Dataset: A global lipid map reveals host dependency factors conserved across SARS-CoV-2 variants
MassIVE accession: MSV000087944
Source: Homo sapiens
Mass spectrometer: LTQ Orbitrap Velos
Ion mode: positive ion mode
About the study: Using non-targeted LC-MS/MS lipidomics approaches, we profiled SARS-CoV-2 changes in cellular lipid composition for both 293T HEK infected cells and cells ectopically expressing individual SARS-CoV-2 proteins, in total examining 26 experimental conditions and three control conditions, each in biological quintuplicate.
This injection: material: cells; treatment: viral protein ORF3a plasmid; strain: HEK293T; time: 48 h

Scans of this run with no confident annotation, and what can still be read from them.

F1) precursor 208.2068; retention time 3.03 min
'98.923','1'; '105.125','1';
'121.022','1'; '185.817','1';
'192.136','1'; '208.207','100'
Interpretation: Best ion formula, uncertain: C14H26N+. A better scan would help confirm this.

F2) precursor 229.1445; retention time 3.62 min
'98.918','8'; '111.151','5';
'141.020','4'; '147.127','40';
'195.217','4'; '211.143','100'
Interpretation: Best ion formula, uncertain: C12H21O4+. A better scan would help confirm this. Much of the strong signal is not assigned to this ion.

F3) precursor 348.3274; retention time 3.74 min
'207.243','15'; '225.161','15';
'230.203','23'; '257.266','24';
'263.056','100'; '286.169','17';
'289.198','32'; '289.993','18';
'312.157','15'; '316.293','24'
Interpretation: The ion is C23H42NO+. A better scan would help confirm this. Much of the strong signal is not assigned to this ion.

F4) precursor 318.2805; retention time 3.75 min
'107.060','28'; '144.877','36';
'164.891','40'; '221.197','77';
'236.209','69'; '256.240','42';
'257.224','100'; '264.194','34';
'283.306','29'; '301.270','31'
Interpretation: Best ion formula, uncertain: C21H36NO+. A better scan would help confirm this. Much of the strong signal is not assigned to this ion.

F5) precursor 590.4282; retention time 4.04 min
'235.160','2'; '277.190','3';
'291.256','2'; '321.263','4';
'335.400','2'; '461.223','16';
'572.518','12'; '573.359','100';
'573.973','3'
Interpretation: The ion is C31H60NO9+. A better scan would help confirm this. Much of the strong signal is not assigned to this ion.

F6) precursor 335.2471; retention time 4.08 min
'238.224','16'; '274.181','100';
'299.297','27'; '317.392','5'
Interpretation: Candidate ion formulas, none certain: C16H36N2O3P+, score 0.12. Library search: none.

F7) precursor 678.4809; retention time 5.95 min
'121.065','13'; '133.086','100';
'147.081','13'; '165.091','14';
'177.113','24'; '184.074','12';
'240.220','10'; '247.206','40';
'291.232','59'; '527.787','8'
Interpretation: Tentatively CCCCCCCCCc1ccc(OCCOCCOCCOCCOCCOCCOCCOCCOCCOCCO)cc1 or a related isomer (C35H64O11, [M+NH4]+). Likely class: Phenol ethers.
Candidates for C35H64O11 [M+NH4]+, with the chance of each: 0.26 CCCCCCCCCc1ccc(OCCOCCOCCOCCOCCOCCOCCOCCOCCOCCO)cc1; 0.09 CCCCCCCCCc1ccccc1OCCOCCOCCOCCOCCOCCOCCOCCOCCOCCO; 0.03 CCCCCCC(C)(C)c1ccc(OCCOCCOCCOCCOCCOCCOCCOCCOCCOCCO)cc1; 0.62 other
Peak assignments: 291.232: C19H31O2+; 247.206: C17H27O+; 184.074: C9H12O4+•; 177.113: C8H17O4+; 165.091: C10H13O2+; 147.081: C10H11O+; 133.086: C6H13O3+; 121.065: C8H9O+

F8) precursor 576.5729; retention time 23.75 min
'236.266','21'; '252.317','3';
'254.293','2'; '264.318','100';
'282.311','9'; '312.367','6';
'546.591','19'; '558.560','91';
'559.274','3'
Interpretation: Best ion formula, uncertain: C38H74NO2+. Much of the strong signal is not assigned to this ion.
